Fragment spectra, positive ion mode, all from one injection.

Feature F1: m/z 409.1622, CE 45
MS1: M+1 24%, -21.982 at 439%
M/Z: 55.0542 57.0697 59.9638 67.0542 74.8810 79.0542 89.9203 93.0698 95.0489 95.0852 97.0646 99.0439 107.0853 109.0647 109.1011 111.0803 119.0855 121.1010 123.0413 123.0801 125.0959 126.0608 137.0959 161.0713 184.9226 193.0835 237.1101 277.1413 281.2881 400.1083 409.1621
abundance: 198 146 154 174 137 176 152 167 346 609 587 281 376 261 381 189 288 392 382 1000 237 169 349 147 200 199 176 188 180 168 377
label: [C4H7+] [C4H9+] - [C5H7+] - [C6H7+] - [C7H9+] [C6H7O+] [C7H11+] [C6H9O+] [C5H7O2+] [C8H11+] [C7H9O+] [C8H13+] [C7H11O+] [C9H11+] [C9H13+] [C5H8NaO2+] [C8H11O+] [C8H13O+] - [C9H13O+] - - [C9H14NaO3+] [C11H18NaO4+] [C14H22NaO4+] - - [precursor]
Annotation: Best ion formula, uncertain: C22H26NaO6+. tR 13.0 min.

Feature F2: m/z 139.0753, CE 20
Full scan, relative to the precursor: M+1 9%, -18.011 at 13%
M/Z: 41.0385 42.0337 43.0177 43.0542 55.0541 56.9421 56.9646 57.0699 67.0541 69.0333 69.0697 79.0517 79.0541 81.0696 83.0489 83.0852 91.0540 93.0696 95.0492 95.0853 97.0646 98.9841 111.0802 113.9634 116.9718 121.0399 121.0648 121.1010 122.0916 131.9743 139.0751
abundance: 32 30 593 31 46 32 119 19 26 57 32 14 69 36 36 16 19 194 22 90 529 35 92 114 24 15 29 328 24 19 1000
label: [C3H5+] - [C2H3O+] [C3H7+] [C4H7+] - - - [C5H7+] [C4H5O+] [C5H9+] - [C6H7+] [C6H9+] [C5H7O+] - - [C7H9+] - [C7H11+] [C6H9O+] - [C7H11O+] - - - [C8H9O+] - - - [precursor]
Annotation: Likely formula C8H10O2 ([M+H]+, ion C8H11O2+). tR 13.3 min.
Structure candidates for C8H10O2 [M+H]+, most likely first: 3-Acetyl-2,5-dimethylfuran, CC(=O)c1cc(C)oc1C: 0.36 | 2-Acetyl-3,5-dimethylfuran, CC(=O)c1oc(C)cc1C: 0.04 | 1-(4-methylfuran-2-yl)propan-2-one, CC(=O)Cc1cc(C)co1: 0.03 | not listed: 0.57

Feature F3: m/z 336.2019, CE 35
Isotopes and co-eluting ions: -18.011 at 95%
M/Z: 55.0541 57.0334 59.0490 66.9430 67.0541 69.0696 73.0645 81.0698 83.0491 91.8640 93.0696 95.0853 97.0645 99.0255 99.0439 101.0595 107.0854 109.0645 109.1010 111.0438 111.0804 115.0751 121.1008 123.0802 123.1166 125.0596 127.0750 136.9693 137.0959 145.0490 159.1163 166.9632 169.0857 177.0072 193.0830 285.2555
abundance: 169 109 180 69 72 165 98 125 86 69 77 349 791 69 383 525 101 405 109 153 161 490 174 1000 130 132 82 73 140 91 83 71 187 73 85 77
label: [C4H7+] [C3H5O+] [C3H7O+] - [C5H7+] [C5H9+] [C4H9O+] [C6H9+] [C5H7O+] - [C7H9+] [C7H11+] [C6H9O+] - [C5H7O2+] [C5H9O2+] [C8H11+] [C7H9O+] [C8H13+] [C6H7O2+] [C7H11O+] [C6H11O2+] [C9H13+] [C8H11O+] [C9H15+] [C7H9O2+] [C7H11O2+] - [C9H13O+] [C6H9O4+] [C12H15+] - [C9H13O3+] - - -
Annotation: Likely formula C15H26O7 ([M+NH4]+, ion C15H30NO7+). tR 13.4 min.

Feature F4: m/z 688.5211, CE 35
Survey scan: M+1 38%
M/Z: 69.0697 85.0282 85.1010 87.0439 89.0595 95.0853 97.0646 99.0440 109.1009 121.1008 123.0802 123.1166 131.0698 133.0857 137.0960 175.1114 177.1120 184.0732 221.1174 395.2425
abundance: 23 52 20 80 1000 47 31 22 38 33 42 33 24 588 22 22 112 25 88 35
label: - [C4H5O2+] - [C4H7O2+] [C4H9O2+] [C7H11+] - - - - [C8H11O+] - - [C6H13O3+] - - [C8H17O4+] - [C13H17O3+] -
Annotation: Likely formula C34H70O12 ([M+NH4]+, ion C34H74NO12+). tR 15.0 min.
Structure candidates for C34H70O12 [M+NH4]+, most likely first: CCCCCCCCCCCCOCCOCCOCCOCCOCCOCCOCCOCCOCCOCCOCCO: 0.36 | CCCCCCCCCCC(C)OCCOCCOCCOCCOCCOCCOCCOCCOCCOCCOCCO (in silico): 0.04 | not listed: 0.60

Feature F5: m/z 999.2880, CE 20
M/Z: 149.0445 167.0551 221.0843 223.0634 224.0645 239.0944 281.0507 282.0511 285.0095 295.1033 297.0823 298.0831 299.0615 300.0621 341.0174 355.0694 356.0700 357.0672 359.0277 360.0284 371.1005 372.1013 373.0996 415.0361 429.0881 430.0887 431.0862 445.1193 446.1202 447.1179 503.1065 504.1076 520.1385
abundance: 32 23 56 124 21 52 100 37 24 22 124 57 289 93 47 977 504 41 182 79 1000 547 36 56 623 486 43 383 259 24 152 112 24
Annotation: Likely siloxane background ion. A better scan would help confirm this. tR 15.5 min.

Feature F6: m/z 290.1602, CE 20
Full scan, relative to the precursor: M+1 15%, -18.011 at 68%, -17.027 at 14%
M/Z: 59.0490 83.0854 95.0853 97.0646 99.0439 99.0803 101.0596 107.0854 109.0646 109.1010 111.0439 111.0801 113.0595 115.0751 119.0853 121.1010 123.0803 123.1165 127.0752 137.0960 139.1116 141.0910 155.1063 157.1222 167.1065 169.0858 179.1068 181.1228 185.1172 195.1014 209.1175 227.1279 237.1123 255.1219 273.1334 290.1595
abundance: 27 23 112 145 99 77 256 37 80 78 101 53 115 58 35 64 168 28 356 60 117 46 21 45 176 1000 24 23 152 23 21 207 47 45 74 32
label: - - [C7H11+] [C6H9O+] [C5H7O2+] [C6H11O+] [C5H9O2+] - [C7H9O+] [C8H13+] [C6H7O2+] [C7H11O+] [C6H9O2+] [C6H11O2+] - [C9H13+] [C8H11O+] - [C7H11O2+] [C9H13O+] [C9H15O+] [C8H13O2+] - [C9H17O2+] [C10H15O2+] [C9H13O3+] - - [C10H17O3+] - - [C12H19O4+] [C13H17O4+] [C13H19O5+] [C13H21O6+] [precursor]
Annotation: Likely formula C13H20O6 ([M+NH4]+, ion C13H24NO6+). tR 16.0 min.
Structure candidates for C13H20O6 [M+NH4]+, most likely first: 6,8-dioxotridecanedioic acid, O=C(O)CCCCC(=O)CC(=O)CCCCC(=O)O: 0.05 | CCC1CC(=O)OC(C)CC(=O)OC(C)CC(=O)O1: 0.03 | CC(C)(CC(=O)CC(=O)CC(C)(C)C(=O)O)C(=O)O (in silico): 0.03 | not listed: 0.89

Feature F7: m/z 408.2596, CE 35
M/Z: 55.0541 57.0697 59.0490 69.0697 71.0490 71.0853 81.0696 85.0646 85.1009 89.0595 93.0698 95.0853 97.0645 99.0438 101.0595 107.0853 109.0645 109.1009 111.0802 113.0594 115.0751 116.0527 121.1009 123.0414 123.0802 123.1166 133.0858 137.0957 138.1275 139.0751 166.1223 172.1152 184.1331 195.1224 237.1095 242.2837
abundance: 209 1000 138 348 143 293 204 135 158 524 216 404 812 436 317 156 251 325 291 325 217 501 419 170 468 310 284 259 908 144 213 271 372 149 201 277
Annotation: Fragments with one fitting formula: 166.1223 C10H16NO+, 139.0751 C8H11O2+, 138.1275 C9H16N+, 137.0957 C9H13O+, 133.0858 C6H13O3+, 123.1166 C9H15+, 123.0802 C8H11O+, 121.1009 C9H13+, 115.0751 C6H11O2+, 113.0594 C6H9O2+, 111.0802 C7H11O+, 109.1009 C8H13+, 109.0645 C7H9O+, 107.0853 C8H11+, 101.0595 C5H9O2+, 99.0438 C5H7O2+, 97.0645 C6H9O+, 95.0853 C7H11+, 93.0698 C7H9+, 89.0595 C4H9O2+, 85.1009 C6H13+, 85.0646 C5H9O+, 81.0696 C6H9+, 71.0853 C5H11+, 71.0490 C4H7O+, 69.0697 C5H9+, 59.0490 C3H7O+, 57.0697 C4H9+, 55.0541 C4H7+. Commonly read as 133.0858 (polyethylene glycol unit), 89.0595 (polyethylene glycol unit), though other structures fit. The spectrum may be mixed. tR 16.1 min.

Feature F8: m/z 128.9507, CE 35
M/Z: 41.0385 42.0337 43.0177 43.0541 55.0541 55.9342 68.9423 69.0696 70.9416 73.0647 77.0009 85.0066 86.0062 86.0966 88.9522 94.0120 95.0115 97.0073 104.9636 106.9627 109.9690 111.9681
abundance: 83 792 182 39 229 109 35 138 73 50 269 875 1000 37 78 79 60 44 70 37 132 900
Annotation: Unknown. tR 17.5 min.

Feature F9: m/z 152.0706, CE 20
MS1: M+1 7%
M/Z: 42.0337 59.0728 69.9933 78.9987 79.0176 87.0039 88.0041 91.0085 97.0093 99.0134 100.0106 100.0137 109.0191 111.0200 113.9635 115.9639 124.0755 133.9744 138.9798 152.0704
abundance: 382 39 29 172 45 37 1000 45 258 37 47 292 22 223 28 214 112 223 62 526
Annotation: Best ion formula, uncertain: C8H10NO2+. A better scan would help confirm this. Some main peaks are unassigned, so the spectrum may be mixed. tR 17.5 min.

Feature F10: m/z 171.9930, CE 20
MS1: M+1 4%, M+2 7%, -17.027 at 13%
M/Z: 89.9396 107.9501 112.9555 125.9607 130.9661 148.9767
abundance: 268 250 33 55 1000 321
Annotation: Likely inorganic or metal-containing ion. tR 18.0 min.

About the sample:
Organism: Homo sapiens
Instrument: Thermo Orbitrap Fusion Lumos Tribrid
Study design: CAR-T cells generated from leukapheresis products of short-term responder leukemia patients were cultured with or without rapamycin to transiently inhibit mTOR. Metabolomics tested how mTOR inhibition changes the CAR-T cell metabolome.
Sample: method: reversed-phase positive mode; health: leukemia, short-term responder to CD19 CAR T therapy; treatment: rapamycin (mTOR inhibitor); material: CAR-T cells
Project: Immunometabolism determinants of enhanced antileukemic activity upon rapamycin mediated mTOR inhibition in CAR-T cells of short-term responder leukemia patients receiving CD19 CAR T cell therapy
